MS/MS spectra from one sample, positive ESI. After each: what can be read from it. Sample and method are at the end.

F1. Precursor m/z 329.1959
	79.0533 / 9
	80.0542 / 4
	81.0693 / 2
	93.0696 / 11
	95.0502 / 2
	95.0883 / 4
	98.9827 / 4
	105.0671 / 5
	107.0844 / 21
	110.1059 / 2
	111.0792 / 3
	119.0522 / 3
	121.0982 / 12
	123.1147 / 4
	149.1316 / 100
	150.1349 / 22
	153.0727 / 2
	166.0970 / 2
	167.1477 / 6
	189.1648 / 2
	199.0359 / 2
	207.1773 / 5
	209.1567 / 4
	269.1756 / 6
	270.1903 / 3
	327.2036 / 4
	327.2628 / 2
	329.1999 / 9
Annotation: Likely formula C17H28O6 ([M+H]+, ion C17H29O6+). A better scan would help confirm this. (p = 0.88). Observed at 313 s.
Annotated peaks: 79.0533 C6H7+ | 93.0696 C7H9+ | 107.0844 C8H11+ | 149.1316 C11H17+ | 269.1756 C15H25O4+ (C2H4O2 lost)

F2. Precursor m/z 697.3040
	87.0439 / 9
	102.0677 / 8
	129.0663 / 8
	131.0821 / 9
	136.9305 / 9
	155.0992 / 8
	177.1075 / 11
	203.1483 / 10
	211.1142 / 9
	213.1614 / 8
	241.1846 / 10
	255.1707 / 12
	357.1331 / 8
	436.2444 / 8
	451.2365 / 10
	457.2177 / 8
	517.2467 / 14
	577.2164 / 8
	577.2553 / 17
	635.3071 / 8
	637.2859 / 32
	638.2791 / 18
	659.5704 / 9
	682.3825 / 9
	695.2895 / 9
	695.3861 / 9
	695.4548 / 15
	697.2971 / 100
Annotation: Fragments with one fitting formula: 87.0439 C4H7O2+. Observed at 313 s.

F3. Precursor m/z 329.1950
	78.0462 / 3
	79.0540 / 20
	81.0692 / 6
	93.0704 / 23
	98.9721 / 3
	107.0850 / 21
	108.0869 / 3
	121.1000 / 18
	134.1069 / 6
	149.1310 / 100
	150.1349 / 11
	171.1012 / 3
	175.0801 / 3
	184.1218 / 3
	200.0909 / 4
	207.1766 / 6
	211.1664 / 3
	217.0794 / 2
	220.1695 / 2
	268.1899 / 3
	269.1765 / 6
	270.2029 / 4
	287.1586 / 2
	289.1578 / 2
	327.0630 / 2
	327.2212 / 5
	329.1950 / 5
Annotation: The ion is C17H29O6+. A better scan would help confirm this. Observed at 315 s.

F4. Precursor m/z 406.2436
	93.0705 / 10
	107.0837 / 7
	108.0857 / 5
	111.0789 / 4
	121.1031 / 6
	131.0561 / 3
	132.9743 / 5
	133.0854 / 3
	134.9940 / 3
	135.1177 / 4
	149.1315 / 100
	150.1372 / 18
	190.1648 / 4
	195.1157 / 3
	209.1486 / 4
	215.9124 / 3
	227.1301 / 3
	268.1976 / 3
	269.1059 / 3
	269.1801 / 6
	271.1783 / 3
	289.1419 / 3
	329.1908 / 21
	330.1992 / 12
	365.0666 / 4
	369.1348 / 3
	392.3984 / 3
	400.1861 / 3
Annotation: Best ion formula, uncertain: C19H36NO8+. A better scan would help confirm this. (p = 0.86). Observed at 314 s.
Annotated peaks: 93.0705 C7H9+ | 149.1315 C11H17+
Candidates for C19H32O8 [M+NH4]+, with the chance of each: icariside B5, CC1=CC(=O)CC(C)(C)C1(O)CCC(C)OC1OC(CO)C(O)C(O)C1O: 6% | Rehmaionoside C, CC(=O)C=CC1(O)C(C)(C)CCCC1(C)OC1OC(CO)C(O)C(O)C1O: 4% | something else: 90%

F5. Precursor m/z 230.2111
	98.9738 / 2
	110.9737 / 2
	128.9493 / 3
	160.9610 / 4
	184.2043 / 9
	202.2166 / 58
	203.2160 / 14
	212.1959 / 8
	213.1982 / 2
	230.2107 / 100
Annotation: Likely formula C13H27NO2 ([M+H]+, ion C13H28NO2+). A better scan would help confirm this. (p = 0.88). Observed at 308 s.
Annotated peaks: 202.2166 C12H28NO+ (CO lost) | 230.2107 C13H28NO2+ (precursor)

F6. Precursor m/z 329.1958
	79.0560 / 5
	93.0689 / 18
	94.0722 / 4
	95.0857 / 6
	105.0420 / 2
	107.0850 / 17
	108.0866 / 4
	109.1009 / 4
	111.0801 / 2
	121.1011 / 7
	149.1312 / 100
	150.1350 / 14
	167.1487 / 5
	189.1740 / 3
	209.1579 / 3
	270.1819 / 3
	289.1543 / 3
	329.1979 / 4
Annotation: Likely formula C17H28O6 ([M+H]+, ion C17H29O6+). Class: Carboxylic acids and derivatives. (p = 0.88). Observed at 314 s.
Annotated peaks: 93.0689 C7H9+ | 95.0857 C7H11+ | 107.0850 C8H11+ | 109.1009 C8H13+ | 121.1011 C9H13+ | 149.1312 C11H17+ | 329.1979 C17H29O6+ (precursor)

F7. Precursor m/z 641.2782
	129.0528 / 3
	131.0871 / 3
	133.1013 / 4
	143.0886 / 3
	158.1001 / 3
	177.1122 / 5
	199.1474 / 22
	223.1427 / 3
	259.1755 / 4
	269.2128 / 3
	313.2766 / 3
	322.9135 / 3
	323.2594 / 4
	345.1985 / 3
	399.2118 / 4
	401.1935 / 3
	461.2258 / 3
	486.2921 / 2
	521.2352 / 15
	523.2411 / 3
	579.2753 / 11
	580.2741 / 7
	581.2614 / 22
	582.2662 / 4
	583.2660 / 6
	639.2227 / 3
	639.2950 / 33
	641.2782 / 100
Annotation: Best ion formula, uncertain: C29H46NaO14+. A better scan would help confirm this. (p = 0.70). Observed at 316 s.
Annotated peaks: 129.0528 C4H10NaO3+ | 133.1013 C10H13+ | 199.1474 C15H19+ | 323.2594 C20H35O3+ | 399.2118 C22H32NaO5+ | 401.1935 C21H30NaO6+ | 579.2753 C28H44NaO11+ (CH2O3 lost) | 580.2741 C26H44O14+• | 581.2614 C29H41O12+ (H5NaO2 lost) | 641.2782 C29H46NaO14+ (precursor)

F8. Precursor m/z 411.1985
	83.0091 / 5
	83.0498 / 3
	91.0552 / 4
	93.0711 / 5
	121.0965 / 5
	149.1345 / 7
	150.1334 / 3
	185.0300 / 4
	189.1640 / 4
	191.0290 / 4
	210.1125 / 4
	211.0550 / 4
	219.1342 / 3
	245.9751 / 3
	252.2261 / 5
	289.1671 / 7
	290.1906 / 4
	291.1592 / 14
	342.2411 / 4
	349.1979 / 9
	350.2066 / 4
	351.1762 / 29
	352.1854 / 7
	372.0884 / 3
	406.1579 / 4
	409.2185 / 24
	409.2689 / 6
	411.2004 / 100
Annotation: Best ion formula, uncertain: C19H32NaO8+. Observed at 308 s.

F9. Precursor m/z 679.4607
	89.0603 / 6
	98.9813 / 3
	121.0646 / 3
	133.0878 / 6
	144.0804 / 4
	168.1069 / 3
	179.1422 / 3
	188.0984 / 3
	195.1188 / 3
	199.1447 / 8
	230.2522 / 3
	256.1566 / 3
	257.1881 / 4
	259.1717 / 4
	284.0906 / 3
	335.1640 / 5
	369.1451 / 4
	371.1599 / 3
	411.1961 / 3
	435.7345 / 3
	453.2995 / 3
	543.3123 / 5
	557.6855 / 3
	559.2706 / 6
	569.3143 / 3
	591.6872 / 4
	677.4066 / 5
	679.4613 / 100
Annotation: Best ion formula, uncertain: C33H68NaO12+. This ion alone may not settle the call. Observed at 316 s.

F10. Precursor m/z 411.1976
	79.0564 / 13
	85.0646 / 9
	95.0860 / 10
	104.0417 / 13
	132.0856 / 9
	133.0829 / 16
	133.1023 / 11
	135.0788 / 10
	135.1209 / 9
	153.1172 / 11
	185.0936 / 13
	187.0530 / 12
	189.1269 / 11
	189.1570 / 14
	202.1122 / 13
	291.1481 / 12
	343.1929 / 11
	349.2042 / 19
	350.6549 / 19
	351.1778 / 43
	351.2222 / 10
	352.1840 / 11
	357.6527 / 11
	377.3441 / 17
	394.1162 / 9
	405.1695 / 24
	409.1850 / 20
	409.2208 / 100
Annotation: Fragments with one fitting formula: 95.0860 C7H11+. Observed at 309 s.

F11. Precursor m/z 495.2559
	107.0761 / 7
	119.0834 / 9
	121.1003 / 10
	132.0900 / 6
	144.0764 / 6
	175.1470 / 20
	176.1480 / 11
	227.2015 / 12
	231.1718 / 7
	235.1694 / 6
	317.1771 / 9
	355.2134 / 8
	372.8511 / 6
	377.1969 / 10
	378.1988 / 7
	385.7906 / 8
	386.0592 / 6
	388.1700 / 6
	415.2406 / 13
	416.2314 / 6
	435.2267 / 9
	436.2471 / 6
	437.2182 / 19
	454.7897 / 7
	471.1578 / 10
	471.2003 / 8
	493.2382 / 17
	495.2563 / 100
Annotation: Best ion formula, uncertain: C24H40NaO9+. A better scan would help confirm this. Observed at 318 s.

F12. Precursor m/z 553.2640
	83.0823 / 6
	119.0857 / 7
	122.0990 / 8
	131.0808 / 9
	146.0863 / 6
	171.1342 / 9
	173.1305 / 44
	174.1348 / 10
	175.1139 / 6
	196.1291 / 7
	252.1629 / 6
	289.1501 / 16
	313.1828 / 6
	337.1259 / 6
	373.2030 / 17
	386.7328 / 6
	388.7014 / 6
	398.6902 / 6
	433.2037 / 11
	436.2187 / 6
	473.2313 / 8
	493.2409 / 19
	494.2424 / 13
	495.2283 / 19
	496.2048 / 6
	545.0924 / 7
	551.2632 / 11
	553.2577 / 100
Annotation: The ion is C26H42NaO11+. A better scan would help confirm this. Observed at 307 s.

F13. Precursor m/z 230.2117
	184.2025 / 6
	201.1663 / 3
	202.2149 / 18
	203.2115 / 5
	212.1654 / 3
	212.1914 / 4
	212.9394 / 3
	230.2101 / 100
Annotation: The ion is C13H28NO2+. A better scan would help confirm this. Observed at 310 s.

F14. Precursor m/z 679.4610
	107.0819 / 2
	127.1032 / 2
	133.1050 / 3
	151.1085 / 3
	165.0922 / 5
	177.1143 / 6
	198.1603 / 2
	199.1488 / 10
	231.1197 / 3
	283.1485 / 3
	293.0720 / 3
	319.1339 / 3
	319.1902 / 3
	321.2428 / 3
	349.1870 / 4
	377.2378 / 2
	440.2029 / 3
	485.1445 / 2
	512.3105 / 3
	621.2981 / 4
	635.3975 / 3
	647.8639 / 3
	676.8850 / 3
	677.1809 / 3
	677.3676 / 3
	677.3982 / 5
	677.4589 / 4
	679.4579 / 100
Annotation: Best ion formula, uncertain: C33H68NaO12+. This ion alone may not settle the call. Observed at 317 s.

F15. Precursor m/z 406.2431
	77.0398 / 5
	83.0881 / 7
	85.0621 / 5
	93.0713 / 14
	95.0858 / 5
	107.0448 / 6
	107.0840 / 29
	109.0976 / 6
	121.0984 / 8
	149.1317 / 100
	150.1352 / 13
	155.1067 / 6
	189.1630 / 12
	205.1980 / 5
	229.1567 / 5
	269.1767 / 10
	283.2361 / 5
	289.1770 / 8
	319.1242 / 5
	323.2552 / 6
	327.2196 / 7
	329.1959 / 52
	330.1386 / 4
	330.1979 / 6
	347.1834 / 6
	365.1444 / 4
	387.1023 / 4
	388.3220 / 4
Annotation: Best ion formula, uncertain: C19H36NO8+. A better scan would help confirm this. (p = 0.83). Observed at 315 s.
Annotated peaks: 95.0858 C7H11+ | 149.1317 C11H17+ | 155.1067 C9H15O2+ | 189.1630 C14H21+ | 269.1767 C18H23NO+• | 329.1959 C17H29O6+ (C2H7NO2 lost)

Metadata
Source: Homo sapiens
MS platform: maXis impact HD
Study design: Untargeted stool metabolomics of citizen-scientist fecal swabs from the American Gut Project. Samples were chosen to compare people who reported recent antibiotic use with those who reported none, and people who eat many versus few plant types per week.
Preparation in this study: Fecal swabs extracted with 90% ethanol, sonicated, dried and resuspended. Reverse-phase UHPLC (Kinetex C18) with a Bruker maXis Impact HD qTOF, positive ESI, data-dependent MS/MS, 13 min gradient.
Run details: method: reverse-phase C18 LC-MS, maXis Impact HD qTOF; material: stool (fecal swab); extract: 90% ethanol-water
Title: American Gut Phase 1 - Metabolomics
